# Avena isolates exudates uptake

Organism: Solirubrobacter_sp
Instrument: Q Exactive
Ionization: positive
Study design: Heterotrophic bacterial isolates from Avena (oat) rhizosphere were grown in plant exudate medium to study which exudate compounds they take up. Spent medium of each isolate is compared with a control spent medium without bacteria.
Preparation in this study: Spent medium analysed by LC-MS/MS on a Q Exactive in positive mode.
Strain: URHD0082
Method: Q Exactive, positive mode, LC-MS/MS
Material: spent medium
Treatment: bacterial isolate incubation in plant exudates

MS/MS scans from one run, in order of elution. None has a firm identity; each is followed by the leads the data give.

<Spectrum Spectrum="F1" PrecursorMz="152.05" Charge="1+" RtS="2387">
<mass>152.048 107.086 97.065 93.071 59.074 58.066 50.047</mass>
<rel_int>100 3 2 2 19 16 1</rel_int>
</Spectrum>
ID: Formula: undetermined. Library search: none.

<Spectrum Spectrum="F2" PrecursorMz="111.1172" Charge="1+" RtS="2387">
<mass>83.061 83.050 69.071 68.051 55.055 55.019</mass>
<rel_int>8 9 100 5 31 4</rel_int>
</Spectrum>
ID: Formula: undetermined. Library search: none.

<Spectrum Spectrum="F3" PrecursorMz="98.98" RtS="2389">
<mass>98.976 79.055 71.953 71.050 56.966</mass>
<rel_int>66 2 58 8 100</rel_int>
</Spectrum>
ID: Likely inorganic or metal-containing ion.

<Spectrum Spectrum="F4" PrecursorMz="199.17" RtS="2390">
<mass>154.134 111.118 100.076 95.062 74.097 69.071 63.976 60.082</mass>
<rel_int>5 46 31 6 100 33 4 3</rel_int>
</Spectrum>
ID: Fragments with one fitting formula: 154.134 C8H16N3+, 111.118 C8H15+. Formula: undetermined. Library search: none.

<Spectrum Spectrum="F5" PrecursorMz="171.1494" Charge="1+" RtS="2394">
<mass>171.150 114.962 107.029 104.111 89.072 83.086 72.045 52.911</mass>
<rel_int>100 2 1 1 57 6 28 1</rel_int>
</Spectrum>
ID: Fragments with one fitting formula: 89.072 C3H9N2O+, 83.086 C6H11+. Formula: undetermined. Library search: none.

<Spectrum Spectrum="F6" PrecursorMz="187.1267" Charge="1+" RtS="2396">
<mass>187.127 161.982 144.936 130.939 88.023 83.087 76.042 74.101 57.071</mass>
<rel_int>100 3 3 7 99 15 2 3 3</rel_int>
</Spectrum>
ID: Formula: undetermined. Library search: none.

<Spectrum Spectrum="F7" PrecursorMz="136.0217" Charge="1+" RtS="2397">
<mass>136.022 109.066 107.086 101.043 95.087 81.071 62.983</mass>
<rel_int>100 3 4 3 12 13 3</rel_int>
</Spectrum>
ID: Formula: undetermined. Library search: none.

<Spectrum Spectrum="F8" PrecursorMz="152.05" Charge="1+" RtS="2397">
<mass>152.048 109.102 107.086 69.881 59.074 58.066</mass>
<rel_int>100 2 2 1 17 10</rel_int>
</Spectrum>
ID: Formula: undetermined. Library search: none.

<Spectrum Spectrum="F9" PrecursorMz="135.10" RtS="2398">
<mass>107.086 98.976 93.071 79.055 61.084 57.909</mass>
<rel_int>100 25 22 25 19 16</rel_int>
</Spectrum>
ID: Formula: undetermined. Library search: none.

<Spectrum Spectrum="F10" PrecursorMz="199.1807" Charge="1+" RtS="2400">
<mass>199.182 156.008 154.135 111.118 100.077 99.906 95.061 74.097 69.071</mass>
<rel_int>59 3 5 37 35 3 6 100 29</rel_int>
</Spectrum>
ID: Fragments with one fitting formula: 111.118 C8H15+, 100.077 C5H10NO+. Formula: undetermined. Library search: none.

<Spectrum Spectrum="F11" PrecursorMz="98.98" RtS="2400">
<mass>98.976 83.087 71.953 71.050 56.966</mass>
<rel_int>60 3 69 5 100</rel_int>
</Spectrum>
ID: Likely inorganic or metal-containing ion.

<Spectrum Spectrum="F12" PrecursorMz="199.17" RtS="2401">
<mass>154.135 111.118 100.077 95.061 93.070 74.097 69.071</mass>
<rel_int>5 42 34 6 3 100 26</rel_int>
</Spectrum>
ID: Fragments with one fitting formula: 111.118 C8H15+. Formula: undetermined. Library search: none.

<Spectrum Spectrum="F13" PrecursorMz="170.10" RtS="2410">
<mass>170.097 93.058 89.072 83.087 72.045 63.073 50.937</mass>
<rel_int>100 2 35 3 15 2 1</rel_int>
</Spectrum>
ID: Formula: undetermined. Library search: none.

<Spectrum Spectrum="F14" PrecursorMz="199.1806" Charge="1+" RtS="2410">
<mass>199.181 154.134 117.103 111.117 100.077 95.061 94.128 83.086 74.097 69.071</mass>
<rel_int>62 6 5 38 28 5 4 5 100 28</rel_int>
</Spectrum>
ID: Fragments with one fitting formula: 154.134 C8H16N3+, 111.117 C8H15+, 100.077 C5H10NO+, 74.097 C4H12N+. Formula: undetermined. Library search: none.

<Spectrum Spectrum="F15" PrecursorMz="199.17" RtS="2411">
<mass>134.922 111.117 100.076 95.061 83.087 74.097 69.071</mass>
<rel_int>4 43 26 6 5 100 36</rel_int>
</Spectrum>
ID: Fragments with one fitting formula: 111.117 C8H15+, 69.071 C5H9+. Formula: undetermined. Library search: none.

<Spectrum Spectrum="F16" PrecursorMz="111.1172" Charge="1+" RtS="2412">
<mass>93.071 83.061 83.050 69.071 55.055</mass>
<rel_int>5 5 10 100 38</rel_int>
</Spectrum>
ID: Formula: undetermined. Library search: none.

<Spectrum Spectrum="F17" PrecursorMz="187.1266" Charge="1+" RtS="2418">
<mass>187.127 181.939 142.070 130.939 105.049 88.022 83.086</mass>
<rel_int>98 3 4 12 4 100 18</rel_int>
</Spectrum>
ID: Fragments with one fitting formula: 83.086 C6H11+. Formula: undetermined. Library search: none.

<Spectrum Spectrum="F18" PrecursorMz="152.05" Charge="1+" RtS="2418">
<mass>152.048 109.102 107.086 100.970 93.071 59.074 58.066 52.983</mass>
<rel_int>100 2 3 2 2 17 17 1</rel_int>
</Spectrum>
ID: Formula: undetermined. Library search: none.

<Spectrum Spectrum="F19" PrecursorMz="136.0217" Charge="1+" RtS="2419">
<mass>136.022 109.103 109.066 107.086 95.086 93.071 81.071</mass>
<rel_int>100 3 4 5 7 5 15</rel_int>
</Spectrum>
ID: Formula: undetermined. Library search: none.

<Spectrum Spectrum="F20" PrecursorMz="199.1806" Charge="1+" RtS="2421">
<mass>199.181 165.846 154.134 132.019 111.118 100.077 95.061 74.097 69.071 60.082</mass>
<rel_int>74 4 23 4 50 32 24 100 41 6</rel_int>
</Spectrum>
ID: Fragments with one fitting formula: 154.134 C8H16N3+, 111.118 C8H15+, 100.077 C5H10NO+. Formula: undetermined. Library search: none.

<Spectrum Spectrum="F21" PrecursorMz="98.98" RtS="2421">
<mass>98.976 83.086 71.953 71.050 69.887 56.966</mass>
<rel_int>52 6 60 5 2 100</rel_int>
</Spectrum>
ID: Likely inorganic or metal-containing ion.

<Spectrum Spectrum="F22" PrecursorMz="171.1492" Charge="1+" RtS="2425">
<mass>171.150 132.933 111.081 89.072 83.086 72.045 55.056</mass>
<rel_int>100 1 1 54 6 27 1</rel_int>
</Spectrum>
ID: Fragments with one fitting formula: 89.072 C3H9N2O+, 83.086 C6H11+. Formula: undetermined. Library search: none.

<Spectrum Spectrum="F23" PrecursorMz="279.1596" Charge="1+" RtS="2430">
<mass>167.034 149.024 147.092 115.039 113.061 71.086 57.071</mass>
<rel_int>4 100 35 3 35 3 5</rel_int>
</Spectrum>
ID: Fragments with one fitting formula: 147.092 C9H11N2+, 113.061 C6H9O2+. Formula: undetermined. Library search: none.

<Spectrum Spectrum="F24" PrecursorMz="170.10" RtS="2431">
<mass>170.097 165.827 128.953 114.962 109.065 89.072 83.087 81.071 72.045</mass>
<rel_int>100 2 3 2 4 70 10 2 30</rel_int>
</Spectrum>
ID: Fragments with one fitting formula: 83.087 C6H11+. Formula: undetermined. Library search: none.

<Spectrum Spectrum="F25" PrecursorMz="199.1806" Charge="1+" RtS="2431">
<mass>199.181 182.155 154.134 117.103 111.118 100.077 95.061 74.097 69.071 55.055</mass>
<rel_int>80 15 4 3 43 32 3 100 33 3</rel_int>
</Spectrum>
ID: Fragments with one fitting formula: 111.118 C8H15+, 100.077 C5H10NO+, 74.097 C4H12N+. Formula: undetermined. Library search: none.

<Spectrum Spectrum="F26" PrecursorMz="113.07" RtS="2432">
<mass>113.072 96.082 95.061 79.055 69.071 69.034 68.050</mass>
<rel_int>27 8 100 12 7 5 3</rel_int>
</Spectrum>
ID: Fragments with one fitting formula: 95.061 C5H7N2+. Formula: undetermined. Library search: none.

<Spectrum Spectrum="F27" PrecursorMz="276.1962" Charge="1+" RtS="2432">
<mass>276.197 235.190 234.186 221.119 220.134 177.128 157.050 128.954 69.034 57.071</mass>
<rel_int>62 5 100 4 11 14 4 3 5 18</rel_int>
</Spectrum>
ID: Formula: undetermined. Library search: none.

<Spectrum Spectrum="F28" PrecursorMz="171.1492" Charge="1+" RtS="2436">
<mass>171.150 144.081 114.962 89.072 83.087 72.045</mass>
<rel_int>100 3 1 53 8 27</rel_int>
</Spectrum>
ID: Fragments with one fitting formula: 89.072 C3H9N2O+, 83.087 C6H11+. Formula: undetermined. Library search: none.

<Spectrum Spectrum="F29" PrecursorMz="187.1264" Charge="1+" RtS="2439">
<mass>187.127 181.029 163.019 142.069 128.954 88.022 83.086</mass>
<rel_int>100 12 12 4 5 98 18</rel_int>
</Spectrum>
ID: Fragments with one fitting formula: 83.086 C6H11+. Formula: undetermined. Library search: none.

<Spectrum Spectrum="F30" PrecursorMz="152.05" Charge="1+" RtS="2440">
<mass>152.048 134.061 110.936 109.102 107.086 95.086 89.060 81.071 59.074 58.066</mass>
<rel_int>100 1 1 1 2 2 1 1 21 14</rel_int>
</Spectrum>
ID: Fragments with one fitting formula: 89.060 C4H9O2+. Formula: undetermined. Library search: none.

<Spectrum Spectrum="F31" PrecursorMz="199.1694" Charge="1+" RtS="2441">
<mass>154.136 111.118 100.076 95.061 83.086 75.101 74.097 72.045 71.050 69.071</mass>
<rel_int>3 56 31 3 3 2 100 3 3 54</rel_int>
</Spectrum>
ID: Fragments with one fitting formula: 111.118 C8H15+. Formula: undetermined. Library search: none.

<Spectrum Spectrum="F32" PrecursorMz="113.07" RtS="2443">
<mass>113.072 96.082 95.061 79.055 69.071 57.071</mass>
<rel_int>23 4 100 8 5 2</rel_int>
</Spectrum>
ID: Fragments with one fitting formula: 95.061 C5H7N2+, 69.071 C5H9+. Formula: undetermined. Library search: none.

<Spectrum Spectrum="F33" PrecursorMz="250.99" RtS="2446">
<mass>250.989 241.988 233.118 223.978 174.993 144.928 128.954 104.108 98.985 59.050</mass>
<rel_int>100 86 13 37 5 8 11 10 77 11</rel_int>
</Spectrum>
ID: Likely inorganic or metal-containing ion.

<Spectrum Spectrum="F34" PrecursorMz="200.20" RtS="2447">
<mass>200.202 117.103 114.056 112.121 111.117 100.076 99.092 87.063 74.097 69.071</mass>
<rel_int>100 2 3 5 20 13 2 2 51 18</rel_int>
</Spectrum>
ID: Fragments with one fitting formula: 111.117 C8H15+, 100.076 C5H10NO+. Formula: undetermined. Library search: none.
